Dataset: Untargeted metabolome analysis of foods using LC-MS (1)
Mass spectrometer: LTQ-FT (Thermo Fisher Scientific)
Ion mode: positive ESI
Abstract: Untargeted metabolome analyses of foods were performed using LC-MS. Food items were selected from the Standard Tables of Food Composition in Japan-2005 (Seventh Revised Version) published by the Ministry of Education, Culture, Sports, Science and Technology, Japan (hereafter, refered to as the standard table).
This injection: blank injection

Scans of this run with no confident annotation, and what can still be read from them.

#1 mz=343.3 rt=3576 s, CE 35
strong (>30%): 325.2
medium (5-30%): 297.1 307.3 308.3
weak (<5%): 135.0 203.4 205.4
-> Ion formula probably C20H39O2S+. This spectrum alone may not be enough to confirm it.

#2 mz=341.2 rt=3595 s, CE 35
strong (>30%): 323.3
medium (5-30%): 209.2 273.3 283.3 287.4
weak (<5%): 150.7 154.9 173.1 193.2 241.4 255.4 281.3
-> Ion formula probably C23H33O2+. This spectrum alone may not be enough to confirm it.

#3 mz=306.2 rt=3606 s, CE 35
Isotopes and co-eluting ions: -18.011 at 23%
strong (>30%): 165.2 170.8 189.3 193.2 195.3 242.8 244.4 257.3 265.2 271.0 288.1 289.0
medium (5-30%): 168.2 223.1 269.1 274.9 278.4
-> Ion formula probably C14H28NO6+. This spectrum alone may not be enough to confirm it.

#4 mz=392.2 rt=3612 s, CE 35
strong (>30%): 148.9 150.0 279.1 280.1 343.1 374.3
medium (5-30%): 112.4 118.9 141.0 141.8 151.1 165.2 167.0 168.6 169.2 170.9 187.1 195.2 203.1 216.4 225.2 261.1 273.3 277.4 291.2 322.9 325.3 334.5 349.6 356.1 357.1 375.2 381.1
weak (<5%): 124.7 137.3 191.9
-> Ion formula probably C18H34NO8+. This spectrum alone may not be enough to confirm it. The spectrum may be mixed.

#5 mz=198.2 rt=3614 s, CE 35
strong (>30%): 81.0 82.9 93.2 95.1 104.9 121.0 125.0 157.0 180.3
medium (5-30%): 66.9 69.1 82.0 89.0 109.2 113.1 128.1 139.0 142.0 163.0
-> Ion formula probably C12H24NO+. This spectrum alone may not be enough to confirm it.

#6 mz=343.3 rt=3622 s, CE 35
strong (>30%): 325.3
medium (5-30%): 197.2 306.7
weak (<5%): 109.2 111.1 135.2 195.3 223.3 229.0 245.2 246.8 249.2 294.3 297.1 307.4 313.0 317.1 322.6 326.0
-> Ion formula probably C20H39O2S+. This spectrum alone may not be enough to confirm it.

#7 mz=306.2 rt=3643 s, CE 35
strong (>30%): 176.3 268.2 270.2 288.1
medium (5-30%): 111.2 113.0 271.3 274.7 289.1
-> Ion formula probably C14H28NO6+. This spectrum alone may not be enough to confirm it.

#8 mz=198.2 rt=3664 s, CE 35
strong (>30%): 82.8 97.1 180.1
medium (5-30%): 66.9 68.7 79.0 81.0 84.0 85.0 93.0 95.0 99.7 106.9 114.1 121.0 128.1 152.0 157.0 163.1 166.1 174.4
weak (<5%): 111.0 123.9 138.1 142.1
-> Ion formula probably C12H24NO+. This spectrum alone may not be enough to confirm it. The spectrum may be mixed.

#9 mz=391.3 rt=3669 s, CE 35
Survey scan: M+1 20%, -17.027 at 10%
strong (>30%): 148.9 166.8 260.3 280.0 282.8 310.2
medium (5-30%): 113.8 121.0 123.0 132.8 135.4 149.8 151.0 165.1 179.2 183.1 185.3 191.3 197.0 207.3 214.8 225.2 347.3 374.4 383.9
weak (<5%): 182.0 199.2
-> Ion formula probably C24H39O4+. This spectrum alone may not be enough to confirm it.

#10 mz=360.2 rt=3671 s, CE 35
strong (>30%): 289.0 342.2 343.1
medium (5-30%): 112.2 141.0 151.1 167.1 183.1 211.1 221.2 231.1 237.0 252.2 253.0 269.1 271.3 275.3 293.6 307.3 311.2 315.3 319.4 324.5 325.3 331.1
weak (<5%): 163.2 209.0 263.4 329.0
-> Ion formula probably C18H34NO6+. This spectrum alone may not be enough to confirm it. The spectrum may be mixed.

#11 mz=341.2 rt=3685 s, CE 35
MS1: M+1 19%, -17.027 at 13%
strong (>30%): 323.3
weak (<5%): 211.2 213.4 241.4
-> Ion formula probably C23H33O2+. This spectrum alone may not be enough to confirm it.

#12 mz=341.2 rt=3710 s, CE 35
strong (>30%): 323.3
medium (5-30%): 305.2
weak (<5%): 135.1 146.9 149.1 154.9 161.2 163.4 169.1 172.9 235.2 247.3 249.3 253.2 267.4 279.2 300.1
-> Ion formula probably C23H33O2+. This spectrum alone may not be enough to confirm it.

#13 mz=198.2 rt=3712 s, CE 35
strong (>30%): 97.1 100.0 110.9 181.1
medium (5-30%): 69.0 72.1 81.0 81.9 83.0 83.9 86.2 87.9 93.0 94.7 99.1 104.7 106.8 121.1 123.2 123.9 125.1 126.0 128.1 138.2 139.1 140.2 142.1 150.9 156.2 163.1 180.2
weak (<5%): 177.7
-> Ion formula probably C12H24NO+. This spectrum alone may not be enough to confirm it.

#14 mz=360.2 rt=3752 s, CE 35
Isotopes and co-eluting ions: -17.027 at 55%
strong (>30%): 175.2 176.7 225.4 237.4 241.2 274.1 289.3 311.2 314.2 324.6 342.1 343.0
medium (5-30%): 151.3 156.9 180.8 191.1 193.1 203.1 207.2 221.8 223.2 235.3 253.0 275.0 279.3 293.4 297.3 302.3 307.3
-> Ion formula probably C18H34NO6+. This spectrum alone may not be enough to confirm it.

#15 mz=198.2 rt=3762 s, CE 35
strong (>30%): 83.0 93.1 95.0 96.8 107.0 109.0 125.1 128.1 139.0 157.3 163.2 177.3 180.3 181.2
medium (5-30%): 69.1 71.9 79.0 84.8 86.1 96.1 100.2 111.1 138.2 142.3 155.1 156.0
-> Ion formula probably C12H24NO+. This spectrum alone may not be enough to confirm it. The spectrum may be mixed.

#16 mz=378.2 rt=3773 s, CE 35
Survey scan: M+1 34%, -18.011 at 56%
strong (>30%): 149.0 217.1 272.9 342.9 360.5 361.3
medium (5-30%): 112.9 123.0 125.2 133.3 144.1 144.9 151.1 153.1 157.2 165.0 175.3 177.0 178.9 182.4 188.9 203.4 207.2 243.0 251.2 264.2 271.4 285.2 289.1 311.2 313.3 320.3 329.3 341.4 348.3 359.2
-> Ion formula probably C18H36NO7+. This spectrum alone may not be enough to confirm it.
